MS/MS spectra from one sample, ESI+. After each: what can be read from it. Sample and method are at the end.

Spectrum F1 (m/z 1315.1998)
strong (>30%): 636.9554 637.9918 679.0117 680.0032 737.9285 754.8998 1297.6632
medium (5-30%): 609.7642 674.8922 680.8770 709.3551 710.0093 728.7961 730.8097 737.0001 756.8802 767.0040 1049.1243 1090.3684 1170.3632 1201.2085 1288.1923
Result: Mass differences fit HCN to 1288.1923. Best ion formula, uncertain: C90H156NO4+. Another ion of the same compound would help confirm this. Some main peaks are unassigned, so the spectrum may be mixed. Observed at 72.7 min.

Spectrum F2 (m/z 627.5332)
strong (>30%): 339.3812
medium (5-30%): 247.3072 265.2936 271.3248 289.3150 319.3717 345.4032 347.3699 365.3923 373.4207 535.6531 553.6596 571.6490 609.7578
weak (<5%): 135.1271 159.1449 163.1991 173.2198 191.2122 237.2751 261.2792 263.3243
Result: Ion formula C41H71O4+; adduct and structure open. This scan alone may not settle the call. Observed at 72.0 min.

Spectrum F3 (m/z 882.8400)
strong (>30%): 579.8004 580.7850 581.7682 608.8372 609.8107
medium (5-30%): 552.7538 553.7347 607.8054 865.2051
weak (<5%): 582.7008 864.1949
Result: Best ion formula, uncertain: C55H110NO6+. The selected precursor is its M+2 isotope peak. Observed at 72.8 min.

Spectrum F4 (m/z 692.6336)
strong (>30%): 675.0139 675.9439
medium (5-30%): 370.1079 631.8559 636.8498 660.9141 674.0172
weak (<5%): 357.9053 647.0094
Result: Ion formula C47H82NO2+; adduct and structure open. This scan alone may not settle the call. Observed at 72.8 min.

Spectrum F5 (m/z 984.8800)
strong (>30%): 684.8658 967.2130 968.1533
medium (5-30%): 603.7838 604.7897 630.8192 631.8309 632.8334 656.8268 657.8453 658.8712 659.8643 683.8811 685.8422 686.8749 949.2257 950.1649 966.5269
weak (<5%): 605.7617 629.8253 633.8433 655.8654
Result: Best ion formula, uncertain: C63H116NO6+. The selected precursor is its M+2 isotope peak. Observed at 72.4 min.

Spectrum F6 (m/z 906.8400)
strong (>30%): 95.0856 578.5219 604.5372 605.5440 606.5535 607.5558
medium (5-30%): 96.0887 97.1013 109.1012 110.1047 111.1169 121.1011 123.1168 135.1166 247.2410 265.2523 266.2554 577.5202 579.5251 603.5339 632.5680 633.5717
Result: Best ion formula, uncertain: C57H112NO6+. This scan alone may not settle the call. Observed at 72.1 min.

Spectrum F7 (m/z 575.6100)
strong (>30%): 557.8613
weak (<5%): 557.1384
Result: Ion formula C40H79O+; adduct and structure open. This scan alone may not settle the call. Some main peaks are unassigned, so the spectrum may be mixed. Observed at 72.4 min.

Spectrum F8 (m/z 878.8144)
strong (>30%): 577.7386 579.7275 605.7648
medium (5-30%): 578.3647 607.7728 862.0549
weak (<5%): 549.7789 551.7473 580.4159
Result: Ion formula C55H108NO6+; adduct and structure open. This scan alone may not settle the call. Observed at 72.3 min.

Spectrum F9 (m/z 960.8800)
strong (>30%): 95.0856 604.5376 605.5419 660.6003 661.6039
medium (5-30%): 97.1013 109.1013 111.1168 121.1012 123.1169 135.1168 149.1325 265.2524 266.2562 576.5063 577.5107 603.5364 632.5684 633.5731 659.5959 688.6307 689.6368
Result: Best ion formula, uncertain: C61H116NO6+. The selected precursor is its M+2 isotope peak. Observed at 72.7 min.

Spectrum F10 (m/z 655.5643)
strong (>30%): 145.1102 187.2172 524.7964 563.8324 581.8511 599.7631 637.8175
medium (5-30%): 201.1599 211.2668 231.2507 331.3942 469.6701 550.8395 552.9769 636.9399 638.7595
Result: Best ion formula, uncertain: C43H75O4+. This scan alone may not settle the call. Observed at 72.7 min.

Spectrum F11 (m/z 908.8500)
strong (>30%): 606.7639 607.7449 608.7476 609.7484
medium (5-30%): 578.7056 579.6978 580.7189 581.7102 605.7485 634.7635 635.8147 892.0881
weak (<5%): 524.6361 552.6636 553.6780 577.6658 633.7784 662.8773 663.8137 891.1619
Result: Best ion formula, uncertain: C57H112NO6+. The selected precursor is its M+2 isotope peak. Observed at 72.8 min.

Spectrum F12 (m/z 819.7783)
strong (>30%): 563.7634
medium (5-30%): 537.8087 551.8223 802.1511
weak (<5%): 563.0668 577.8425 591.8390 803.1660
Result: Ion formula C53H103O5+; adduct and structure open. This scan alone may not settle the call. Observed at 72.6 min.

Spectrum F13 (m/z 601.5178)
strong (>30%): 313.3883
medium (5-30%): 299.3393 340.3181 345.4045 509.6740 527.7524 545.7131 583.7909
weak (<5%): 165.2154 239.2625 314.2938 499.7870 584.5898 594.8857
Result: Best ion formula, uncertain: C39H69O4+. This scan alone may not settle the call. Observed at 72.1 min.

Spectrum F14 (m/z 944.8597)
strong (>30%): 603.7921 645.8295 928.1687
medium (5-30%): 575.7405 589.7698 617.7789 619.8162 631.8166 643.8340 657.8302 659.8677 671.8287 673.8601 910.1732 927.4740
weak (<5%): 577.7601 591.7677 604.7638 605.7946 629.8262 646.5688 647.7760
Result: Best ion formula, uncertain: C60H114NO6+. This scan alone may not settle the call. Observed at 72.4 min.

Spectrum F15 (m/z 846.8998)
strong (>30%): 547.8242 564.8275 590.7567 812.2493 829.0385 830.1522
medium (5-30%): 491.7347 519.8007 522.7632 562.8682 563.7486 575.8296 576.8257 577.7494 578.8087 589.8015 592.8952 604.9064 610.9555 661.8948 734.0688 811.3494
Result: Best ion formula, uncertain: C57H116NO2+. This scan alone may not settle the call. Observed at 72.7 min.

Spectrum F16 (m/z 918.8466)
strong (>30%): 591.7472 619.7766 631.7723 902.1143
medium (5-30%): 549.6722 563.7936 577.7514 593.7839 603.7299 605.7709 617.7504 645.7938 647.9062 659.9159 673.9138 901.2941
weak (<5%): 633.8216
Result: Best ion formula, uncertain: C58H112NO6+. Observed at 72.4 min.

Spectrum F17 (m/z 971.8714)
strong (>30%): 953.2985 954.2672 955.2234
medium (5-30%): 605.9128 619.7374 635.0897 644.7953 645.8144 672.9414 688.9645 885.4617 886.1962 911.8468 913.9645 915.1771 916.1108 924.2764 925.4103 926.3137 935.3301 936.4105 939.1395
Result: Best ion formula, uncertain: C61H115N2O6+. Another ion of the same compound would help confirm this. Some main peaks are unassigned, so the spectrum may be mixed. Observed at 72.1 min.

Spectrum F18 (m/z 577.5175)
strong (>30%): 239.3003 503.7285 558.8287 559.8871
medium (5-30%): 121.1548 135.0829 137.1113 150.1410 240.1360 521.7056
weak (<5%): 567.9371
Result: Ion formula C37H69O4+; adduct and structure open. This scan alone may not settle the call. Observed at 72.4 min.

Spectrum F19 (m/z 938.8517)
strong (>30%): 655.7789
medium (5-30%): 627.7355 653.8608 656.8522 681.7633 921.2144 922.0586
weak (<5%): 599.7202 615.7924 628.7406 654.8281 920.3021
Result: Best ion formula, uncertain: C61H112NO5+. This scan alone may not settle the call. Observed at 72.7 min.

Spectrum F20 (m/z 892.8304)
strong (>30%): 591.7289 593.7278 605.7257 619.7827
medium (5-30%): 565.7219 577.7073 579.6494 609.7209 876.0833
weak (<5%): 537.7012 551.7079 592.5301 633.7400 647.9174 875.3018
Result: Best ion formula, uncertain: C56H110NO6+. Observed at 72.3 min.

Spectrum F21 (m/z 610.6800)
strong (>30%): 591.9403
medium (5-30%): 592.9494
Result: Reads as inorganic or metal-containing ion. Observed at 72.4 min.

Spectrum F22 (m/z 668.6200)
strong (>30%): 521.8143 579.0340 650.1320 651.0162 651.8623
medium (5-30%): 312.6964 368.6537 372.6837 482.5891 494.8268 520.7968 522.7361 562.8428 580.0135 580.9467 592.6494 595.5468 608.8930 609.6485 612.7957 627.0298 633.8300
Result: Best ion formula, uncertain: C41H82NO5+. This scan alone may not settle the call. Observed at 72.7 min.

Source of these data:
Organism or sample type: Homo sapiens
Mass spectrometer: LTQ Orbitrap Velos
Preparation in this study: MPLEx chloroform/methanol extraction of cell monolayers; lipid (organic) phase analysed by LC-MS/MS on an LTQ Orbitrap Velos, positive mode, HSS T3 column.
Material: primary human airway epithelial cells
Time: 48 h
Treatment: icMERS-CoV infection
Method: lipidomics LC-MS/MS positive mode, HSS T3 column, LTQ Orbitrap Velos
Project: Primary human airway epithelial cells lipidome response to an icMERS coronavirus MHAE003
